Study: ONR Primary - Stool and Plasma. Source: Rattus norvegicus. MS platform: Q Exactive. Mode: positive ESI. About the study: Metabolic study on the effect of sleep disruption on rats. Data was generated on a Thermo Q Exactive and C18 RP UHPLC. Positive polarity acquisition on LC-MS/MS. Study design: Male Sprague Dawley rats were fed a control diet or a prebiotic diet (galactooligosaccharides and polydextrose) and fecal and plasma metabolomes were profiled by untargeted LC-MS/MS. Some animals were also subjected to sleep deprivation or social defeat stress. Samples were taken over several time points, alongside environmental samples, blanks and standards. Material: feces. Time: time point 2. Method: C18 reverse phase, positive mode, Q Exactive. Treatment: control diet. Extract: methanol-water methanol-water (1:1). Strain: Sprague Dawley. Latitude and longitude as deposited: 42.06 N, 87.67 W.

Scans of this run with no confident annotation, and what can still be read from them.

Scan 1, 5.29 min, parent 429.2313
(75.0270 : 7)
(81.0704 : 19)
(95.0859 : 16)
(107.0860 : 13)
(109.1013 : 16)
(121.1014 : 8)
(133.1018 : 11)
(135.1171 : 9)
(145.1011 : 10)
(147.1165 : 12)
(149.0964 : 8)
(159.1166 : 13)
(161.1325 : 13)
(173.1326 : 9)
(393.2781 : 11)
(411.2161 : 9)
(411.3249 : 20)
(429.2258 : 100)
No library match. No formula scored well. Low-mass fragments fit 173.1326 C13H17+, 161.1325 C12H17+, 159.1166 C12H15+, 149.0964 C10H13O+, 147.1165 C11H15+, 145.1011 C11H13+, 135.1171 C10H15+, 133.1018 C10H13+, 121.1014 C9H13+, 109.1013 C8H13+, 107.0860 C8H11+, 95.0859 C7H11+, 81.0704 C6H9+.

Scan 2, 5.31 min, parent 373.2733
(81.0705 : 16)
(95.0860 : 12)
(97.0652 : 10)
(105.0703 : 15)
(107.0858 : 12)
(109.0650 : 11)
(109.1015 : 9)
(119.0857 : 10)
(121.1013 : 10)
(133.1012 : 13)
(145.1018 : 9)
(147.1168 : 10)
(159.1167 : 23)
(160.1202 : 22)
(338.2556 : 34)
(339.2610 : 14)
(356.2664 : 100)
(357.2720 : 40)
Ion formula probably C24H37O3+. Possibly formed in the source. Much of the strong signal is not assigned to this ion.

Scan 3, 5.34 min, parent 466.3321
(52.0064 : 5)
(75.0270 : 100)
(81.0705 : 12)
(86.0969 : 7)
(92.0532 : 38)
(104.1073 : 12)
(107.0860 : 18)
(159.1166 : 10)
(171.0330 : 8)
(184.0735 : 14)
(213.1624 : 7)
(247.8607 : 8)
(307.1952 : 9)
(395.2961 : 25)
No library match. No formula scored well. Low-mass fragments fit 159.1166 C12H15+, 107.0860 C8H11+, 104.1073 C5H14NO+, 86.0969 C5H12N+, 81.0705 C6H9+.

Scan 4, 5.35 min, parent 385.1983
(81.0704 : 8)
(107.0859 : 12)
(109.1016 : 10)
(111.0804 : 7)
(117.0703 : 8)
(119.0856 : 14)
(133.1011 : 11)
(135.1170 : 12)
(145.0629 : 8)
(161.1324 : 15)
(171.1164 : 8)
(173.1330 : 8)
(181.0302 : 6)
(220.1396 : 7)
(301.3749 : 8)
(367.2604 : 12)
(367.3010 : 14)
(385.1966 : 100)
Ion formula probably C21H30NaO5+. Confidence 0.76.
Fragment ions: 81.0704 = C6H9+; 107.0859 = C8H11+; 109.1016 = C8H13+; 111.0804 = C7H11O+; 117.0703 = C9H9+; 119.0856 = C9H11+; 133.1011 = C10H13+; 135.1170 = C10H15+; 145.0629 = C8H10NaO+; 161.1324 = C12H17+; 171.1164 = C13H15+; 173.1330 = C13H17+; 385.1966 = C21H30NaO5+ (precursor)

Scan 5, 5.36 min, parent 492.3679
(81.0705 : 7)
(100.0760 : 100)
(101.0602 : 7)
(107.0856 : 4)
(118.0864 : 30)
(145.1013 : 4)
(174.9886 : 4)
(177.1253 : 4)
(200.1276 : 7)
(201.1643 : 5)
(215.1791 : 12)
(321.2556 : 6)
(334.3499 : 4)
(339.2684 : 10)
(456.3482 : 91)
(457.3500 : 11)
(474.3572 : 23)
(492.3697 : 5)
[M+H]+ of C29H49NO5; probably Val-DCA, CC(C)C(NC(=O)CCC(C)C1CCC2C3CCC4CC(O)CCC4(C)C3CC(O)C12C)C(=O)O or a near isomer. Class: Steroids and steroid derivatives. Confidence 0.71.
Fragment ions: 81.0705 = C6H9+; 100.0760 = C5H10NO+; 101.0602 = C5H9O2+; 107.0856 = C8H11+; 118.0864 = C5H12NO2+; 145.1013 = C11H13+; 200.1276 = C10H18NO3+; 201.1643 = C15H21+; 215.1791 = C16H23+; 456.3482 = C29H46NO3+ loss of 2 H2O; 474.3572 = C29H48NO4+ loss of H2O; 492.3697 = C29H50NO5+ (precursor)

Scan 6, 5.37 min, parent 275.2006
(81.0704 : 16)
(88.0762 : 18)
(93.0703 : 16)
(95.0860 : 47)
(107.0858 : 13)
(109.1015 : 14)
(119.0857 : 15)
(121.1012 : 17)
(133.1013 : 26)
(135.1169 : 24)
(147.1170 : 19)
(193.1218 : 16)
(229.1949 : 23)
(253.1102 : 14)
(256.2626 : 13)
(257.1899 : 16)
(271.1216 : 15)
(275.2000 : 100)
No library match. No formula scored well. Mass differences fit H2O to 257.1899, CH2O2 to 229.1949. Low-mass fragments fit 147.1170 C11H15+, 135.1169 C10H15+, 133.1013 C10H13+, 121.1012 C9H13+, 119.0857 C9H11+, 109.1015 C8H13+, 107.0858 C8H11+, 95.0860 C7H11+, 93.0703 C7H9+, 81.0704 C6H9+.

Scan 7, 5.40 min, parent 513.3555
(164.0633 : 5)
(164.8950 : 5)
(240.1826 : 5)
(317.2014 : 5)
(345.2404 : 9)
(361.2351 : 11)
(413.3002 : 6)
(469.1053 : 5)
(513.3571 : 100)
Ion formula probably C30H50NaO5+. A better scan would help confirm this.

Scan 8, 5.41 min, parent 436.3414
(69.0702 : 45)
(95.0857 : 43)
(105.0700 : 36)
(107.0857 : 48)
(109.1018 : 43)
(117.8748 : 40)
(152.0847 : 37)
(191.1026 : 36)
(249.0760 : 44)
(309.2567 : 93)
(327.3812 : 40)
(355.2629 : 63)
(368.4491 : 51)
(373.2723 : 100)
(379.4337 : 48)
Composition C26H46NO4+; not identified further.
